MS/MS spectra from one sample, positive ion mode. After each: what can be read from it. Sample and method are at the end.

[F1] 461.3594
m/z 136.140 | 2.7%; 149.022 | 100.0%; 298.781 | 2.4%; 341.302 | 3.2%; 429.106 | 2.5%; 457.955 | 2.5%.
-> Tentative composition C29H49O4+. Class: Benzene and substituted derivatives. Elutes at 63.0 min.
Ranked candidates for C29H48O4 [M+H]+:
- 0.22 1-O-decyl 2-O-undecyl benzene-1,2-dicarboxylate, CCCCCCCCCCCOC(=O)c1ccccc1C(=O)OCCCCCCCCCC
- 0.08 1-O-decyl 2-O-(9-methyldecyl) benzene-1,2-dicarboxylate, CCCCCCCCCCOC(=O)c1ccccc1C(=O)OCCCCCCCCC(C)C
- 0.05 CCCCCCCCCCCCCCOC(=O)c1ccccc1C(=O)OC(C)CCC(C)C
- 0.05 2-O-(8-methylnonyl) 1-O-undecyl benzene-1,2-dicarboxylate, CCCCCCCCCCCOC(=O)c1ccccc1C(=O)OCCCCCCCC(C)C
- 0.03 1-O-butyl 2-O-heptadecyl benzene-1,2-dicarboxylate, CCCCCCCCCCCCCCCCCOC(=O)c1ccccc1C(=O)OCCCC
- 0.57 other
Peak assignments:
- 149.022 C8H5O3+

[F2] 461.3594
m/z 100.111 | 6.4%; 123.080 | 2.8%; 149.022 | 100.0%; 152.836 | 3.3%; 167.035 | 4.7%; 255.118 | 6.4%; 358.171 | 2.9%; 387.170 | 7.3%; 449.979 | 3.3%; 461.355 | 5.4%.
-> C29H49O4+; most likely C29H48O4 as [M+H]+. No structure assigned. Class: Benzene and substituted derivatives. Elutes at 64.0 min.
Ranked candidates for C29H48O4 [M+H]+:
- 0.16 1-O-decyl 2-O-undecyl benzene-1,2-dicarboxylate, CCCCCCCCCCCOC(=O)c1ccccc1C(=O)OCCCCCCCCCC
- 0.10 2-henicosoxycarbonylbenzoic acid, CCCCCCCCCCCCCCCCCCCCCOC(=O)c1ccccc1C(=O)O
- 0.03 2-O-heptan-2-yl 1-O-tetradecyl benzene-1,2-dicarboxylate, CCCCCCCCCCCCCCOC(=O)c1ccccc1C(=O)OC(C)CCCCC
- 0.71 other
Peak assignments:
- 149.022 C8H5O3+

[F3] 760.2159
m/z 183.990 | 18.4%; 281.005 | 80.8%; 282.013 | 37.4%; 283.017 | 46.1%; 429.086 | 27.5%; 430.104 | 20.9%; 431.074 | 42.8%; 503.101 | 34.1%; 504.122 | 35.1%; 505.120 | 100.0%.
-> Likely siloxane background ion. This scan alone may not settle the call. Elutes at 61.5 min.

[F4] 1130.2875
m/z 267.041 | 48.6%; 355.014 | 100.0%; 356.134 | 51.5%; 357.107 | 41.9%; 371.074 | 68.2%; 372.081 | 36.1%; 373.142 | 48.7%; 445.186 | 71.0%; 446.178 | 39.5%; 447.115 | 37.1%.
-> Likely siloxane background ion. This scan alone may not settle the call. Elutes at 63.1 min.

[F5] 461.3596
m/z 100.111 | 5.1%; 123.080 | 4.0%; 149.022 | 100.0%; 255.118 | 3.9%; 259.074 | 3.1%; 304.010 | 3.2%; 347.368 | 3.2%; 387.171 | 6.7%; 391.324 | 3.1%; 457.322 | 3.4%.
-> C29H49O4+; most likely C29H48O4 as [M+H]+. No structure assigned. Class: Benzene and substituted derivatives. Elutes at 61.9 min.
Ranked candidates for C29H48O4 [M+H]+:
- 0.16 1-O-decyl 2-O-undecyl benzene-1,2-dicarboxylate, CCCCCCCCCCCOC(=O)c1ccccc1C(=O)OCCCCCCCCCC
- 0.10 2-henicosoxycarbonylbenzoic acid, CCCCCCCCCCCCCCCCCCCCCOC(=O)c1ccccc1C(=O)O
- 0.03 2-O-heptan-2-yl 1-O-tetradecyl benzene-1,2-dicarboxylate, CCCCCCCCCCCCCCOC(=O)c1ccccc1C(=O)OC(C)CCCCC
- 0.71 other
Peak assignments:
- 149.022 C8H5O3+

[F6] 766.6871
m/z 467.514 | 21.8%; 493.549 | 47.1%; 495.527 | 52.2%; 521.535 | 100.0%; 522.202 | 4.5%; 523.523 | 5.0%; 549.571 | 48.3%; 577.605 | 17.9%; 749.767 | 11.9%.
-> Composition C47H92NO6+; not identified further. This scan alone may not settle the call. Elutes at 67.5 min.

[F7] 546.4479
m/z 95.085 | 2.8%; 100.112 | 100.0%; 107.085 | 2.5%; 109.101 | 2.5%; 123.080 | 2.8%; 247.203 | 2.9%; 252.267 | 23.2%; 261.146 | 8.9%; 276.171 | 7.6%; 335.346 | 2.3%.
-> Tentative composition C34H60NO4+. Elutes at 60.9 min.
Peak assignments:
- 252.267 C17H34N+
- 100.112 C6H14N+

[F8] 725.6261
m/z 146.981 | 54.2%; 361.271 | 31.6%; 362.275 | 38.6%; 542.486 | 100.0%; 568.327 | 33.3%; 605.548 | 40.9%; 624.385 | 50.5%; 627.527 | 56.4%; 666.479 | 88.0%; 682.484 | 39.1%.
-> No formula scored well. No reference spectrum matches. Elutes at 63.4 min.

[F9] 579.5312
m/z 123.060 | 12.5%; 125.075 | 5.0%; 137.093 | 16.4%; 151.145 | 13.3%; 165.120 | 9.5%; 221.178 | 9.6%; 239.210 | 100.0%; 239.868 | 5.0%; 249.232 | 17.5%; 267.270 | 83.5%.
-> Composition C37H71O4+; not identified further. This scan alone may not settle the call. Elutes at 61.3 min.

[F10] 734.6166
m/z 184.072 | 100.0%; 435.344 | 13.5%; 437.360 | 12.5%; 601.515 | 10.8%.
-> Candidate ion formulas, none certain: C45H85NO4P+, score 0.34. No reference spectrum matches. Elutes at 63.7 min.

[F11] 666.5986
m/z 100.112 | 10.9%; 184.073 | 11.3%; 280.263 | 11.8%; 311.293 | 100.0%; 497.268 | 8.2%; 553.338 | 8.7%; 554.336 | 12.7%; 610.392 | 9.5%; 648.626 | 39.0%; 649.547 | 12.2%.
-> Tentative composition C41H80NO5+. Elutes at 61.8 min.
Peak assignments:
- 311.293 C20H39O2+
- 280.263 C18H34NO+
- 184.073 C9H12O4+•

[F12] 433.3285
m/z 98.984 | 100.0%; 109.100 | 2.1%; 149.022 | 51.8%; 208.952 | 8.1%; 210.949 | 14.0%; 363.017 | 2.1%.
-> Tentative composition C27H45O4+. Much of the strong signal is not assigned to this ion. Elutes at 65.8 min.

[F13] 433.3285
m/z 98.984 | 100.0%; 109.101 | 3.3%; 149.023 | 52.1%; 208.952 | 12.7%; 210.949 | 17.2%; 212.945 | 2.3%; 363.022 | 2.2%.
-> Tentative composition C27H45O4+. Much of the strong signal is not assigned to this ion. Elutes at 64.4 min.

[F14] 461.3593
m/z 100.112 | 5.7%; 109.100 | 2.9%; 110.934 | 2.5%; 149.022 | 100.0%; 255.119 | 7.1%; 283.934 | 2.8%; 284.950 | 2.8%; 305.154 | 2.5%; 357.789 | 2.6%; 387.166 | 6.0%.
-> C29H49O4+; most likely C29H48O4 as [M+H]+. No structure assigned. Class: Benzene and substituted derivatives. Elutes at 65.1 min.
Ranked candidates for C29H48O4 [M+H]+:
- 0.16 1-O-decyl 2-O-undecyl benzene-1,2-dicarboxylate, CCCCCCCCCCCOC(=O)c1ccccc1C(=O)OCCCCCCCCCC
- 0.10 2-henicosoxycarbonylbenzoic acid, CCCCCCCCCCCCCCCCCCCCCOC(=O)c1ccccc1C(=O)O
- 0.03 2-O-heptan-2-yl 1-O-tetradecyl benzene-1,2-dicarboxylate, CCCCCCCCCCCCCCOC(=O)c1ccccc1C(=O)OC(C)CCCCC
- 0.71 other
Peak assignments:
- 149.022 C8H5O3+

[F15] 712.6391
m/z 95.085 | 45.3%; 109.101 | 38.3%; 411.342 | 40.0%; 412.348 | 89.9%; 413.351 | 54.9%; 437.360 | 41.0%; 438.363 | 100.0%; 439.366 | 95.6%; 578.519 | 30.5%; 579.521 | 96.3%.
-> Tentative composition C43H86NO6+. Elutes at 64.9 min.

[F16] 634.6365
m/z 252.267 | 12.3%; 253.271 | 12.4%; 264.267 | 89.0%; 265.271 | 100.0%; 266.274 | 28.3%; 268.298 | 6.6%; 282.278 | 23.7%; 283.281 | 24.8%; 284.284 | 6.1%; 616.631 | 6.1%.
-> Tentative composition C42H82NO2+. The selected precursor is its M+2 isotope peak. Elutes at 64.3 min.

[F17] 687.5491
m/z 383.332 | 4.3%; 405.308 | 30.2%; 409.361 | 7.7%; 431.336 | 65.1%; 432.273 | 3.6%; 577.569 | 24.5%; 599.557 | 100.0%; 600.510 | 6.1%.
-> C41H76NaO6+; most likely C41H76O6 as [M+Na]+. No structure assigned. Class: Glycerolipids. This scan alone may not settle the call. Elutes at 63.3 min.
Peak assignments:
- 599.557 C37H75O5+ (loss of C4HNaO)
- 431.336 C24H47O6+
- 409.361 C24H50NaO3+

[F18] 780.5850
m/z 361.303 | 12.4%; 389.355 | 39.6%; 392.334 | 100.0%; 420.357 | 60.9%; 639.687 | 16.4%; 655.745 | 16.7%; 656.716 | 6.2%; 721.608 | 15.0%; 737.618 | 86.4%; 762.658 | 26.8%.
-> Tentative composition C45H83NO7P+. Elutes at 62.1 min.

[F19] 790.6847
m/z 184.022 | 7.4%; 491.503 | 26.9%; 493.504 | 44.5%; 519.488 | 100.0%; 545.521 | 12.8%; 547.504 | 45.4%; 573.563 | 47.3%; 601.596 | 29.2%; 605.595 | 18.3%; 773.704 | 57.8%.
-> Composition C49H92NO6+; not identified further. This scan alone may not settle the call. Elutes at 66.6 min.

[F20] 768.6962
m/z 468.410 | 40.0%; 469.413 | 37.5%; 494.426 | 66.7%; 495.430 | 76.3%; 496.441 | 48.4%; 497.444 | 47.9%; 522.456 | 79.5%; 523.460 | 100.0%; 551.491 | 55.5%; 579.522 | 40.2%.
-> Tentative composition C47H92NO6+. The selected precursor is its M+2 isotope peak. Elutes at 67.6 min.

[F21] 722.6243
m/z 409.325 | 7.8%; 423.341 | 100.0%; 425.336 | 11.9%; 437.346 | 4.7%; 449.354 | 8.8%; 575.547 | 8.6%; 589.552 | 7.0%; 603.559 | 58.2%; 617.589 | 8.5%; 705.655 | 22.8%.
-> Composition C44H84NO6+; not identified further. This scan alone may not settle the call. Much of the strong signal is not assigned to this ion. Elutes at 64.4 min.

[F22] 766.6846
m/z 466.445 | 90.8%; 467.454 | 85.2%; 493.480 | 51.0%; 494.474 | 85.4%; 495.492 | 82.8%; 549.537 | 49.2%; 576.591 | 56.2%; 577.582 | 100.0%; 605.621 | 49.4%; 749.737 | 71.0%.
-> Tentative composition C47H92NO6+. This scan alone may not settle the call. Elutes at 66.5 min.

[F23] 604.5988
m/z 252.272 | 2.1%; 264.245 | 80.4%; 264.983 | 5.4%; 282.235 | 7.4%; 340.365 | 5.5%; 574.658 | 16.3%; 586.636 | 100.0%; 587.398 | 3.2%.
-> Composition C40H78NO2+; not identified further. This scan alone may not settle the call. Much of the strong signal is not assigned to this ion. Elutes at 62.1 min.

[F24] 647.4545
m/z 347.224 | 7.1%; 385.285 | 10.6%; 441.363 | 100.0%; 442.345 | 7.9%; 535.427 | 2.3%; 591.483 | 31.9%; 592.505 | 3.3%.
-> [M+H]+ of C42H63O3P; best candidate, uncertain: Irgafos 168, CC(C)(C)c1ccc(OP(Oc2ccc(C(C)(C)C)cc2C(C)(C)C)Oc2ccc(C(C)(C)C)cc2C(C)(C)C)c(C(C)(C)C)c1. Class: Benzene and substituted derivatives. This scan alone may not settle the call. Elutes at 63.5 min.
Ranked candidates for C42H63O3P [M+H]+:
- 0.57 Irgafos 168, CC(C)(C)c1ccc(OP(Oc2ccc(C(C)(C)C)cc2C(C)(C)C)Oc2ccc(C(C)(C)C)cc2C(C)(C)C)c(C(C)(C)C)c1
- 0.06 tris(3,5-ditert-butylphenyl) phosphite, CC(C)(C)c1cc(OP(Oc2cc(C(C)(C)C)cc(C(C)(C)C)c2)Oc2cc(C(C)(C)C)cc(C(C)(C)C)c2)cc(C(C)(C)C)c1
- 0.37 other
Peak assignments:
- 385.285 C22H42O3P+

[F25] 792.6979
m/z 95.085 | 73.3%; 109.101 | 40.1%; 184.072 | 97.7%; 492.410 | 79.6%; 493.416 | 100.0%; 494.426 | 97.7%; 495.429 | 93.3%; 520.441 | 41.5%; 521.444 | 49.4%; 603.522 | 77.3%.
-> Low-mass fragments fit 109.101 C8H13+, 95.085 C7H11+. No formula scored well. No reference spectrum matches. Elutes at 66.7 min.

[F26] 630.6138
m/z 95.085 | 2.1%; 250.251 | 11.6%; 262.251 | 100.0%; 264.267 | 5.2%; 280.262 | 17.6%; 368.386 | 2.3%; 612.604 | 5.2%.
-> A weak lead: Cer 42:2;O2, C42H81NO3, [M+H-H2O]+. Elutes at 63.0 min.
Peak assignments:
- 612.604 C42H78NO+ (loss of H2O)
- 280.262 C18H34NO+
- 264.267 C18H34N+
- 262.251 C18H32N+
- 250.251 C17H32N+

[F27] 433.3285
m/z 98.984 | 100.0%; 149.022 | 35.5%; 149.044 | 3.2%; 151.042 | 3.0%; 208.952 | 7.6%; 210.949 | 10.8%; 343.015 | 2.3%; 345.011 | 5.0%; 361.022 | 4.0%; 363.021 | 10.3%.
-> Tentative composition C27H45O4+. Much of the strong signal is not assigned to this ion. Elutes at 62.4 min.

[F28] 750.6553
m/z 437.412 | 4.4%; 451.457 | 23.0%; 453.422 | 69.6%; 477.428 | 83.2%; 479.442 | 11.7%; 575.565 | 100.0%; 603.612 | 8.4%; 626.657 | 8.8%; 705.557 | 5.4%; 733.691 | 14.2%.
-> Composition C46H88NO6+; not identified further. This scan alone may not settle the call. Elutes at 65.9 min.

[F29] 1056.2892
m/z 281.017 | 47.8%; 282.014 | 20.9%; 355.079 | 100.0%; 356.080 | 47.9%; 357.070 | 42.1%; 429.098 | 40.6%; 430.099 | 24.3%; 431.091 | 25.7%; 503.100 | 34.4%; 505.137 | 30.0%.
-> Likely siloxane background ion. This scan alone may not settle the call. Elutes at 67.4 min.

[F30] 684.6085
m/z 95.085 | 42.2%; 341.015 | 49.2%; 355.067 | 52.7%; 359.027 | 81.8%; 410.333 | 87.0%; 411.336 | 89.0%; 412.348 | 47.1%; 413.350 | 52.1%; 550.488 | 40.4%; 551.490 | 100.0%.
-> Composition C41H82NO6+; not identified further. Elutes at 63.1 min.

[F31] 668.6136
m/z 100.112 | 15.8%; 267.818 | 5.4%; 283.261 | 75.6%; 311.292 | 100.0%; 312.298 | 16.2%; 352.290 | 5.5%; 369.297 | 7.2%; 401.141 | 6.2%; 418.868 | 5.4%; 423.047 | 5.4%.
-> Tentative composition C41H82NO5+. Elutes at 61.7 min.
Peak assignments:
- 369.297 C22H41O4+
- 311.292 C20H39O2+
- 283.261 C18H35O2+

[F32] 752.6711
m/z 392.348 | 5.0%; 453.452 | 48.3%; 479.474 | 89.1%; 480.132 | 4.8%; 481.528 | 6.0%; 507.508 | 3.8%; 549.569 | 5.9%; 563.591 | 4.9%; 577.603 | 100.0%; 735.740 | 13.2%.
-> Composition C46H90NO6+; not identified further. This scan alone may not settle the call. Elutes at 67.0 min.

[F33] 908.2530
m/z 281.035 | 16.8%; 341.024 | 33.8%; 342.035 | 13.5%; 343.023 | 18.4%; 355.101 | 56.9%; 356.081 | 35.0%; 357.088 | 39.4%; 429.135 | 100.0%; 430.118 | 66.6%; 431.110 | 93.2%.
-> Likely siloxane background ion. This scan alone may not settle the call. Elutes at 65.2 min.

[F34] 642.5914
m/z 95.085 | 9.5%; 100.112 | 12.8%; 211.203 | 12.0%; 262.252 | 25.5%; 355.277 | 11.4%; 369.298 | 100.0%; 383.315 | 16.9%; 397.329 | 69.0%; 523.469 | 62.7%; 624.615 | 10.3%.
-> Low-mass fragments fit 100.112 C6H14N+, 95.085 C7H11+. No formula scored well. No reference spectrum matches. Elutes at 61.7 min.

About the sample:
Organism or sample type: Mus musculus
MS platform: LTQ Orbitrap Velos Pro
Study design: Lipidomics of mouse lung after infection with wild-type or mutant H7N9 influenza virus, compared with mock inoculation. Lungs were collected at 1, 2, 4 and 7 days after infection with about 5 biological replicates per group.
Preparation in this study: Lung homogenized in ammonium bicarbonate; MPLEx chloroform/methanol extraction, lipid (organic) phase analysed by LC-MS/MS on LTQ Orbitrap Velos Pro, positive mode.
Time: 1 days
Material: lung
Method: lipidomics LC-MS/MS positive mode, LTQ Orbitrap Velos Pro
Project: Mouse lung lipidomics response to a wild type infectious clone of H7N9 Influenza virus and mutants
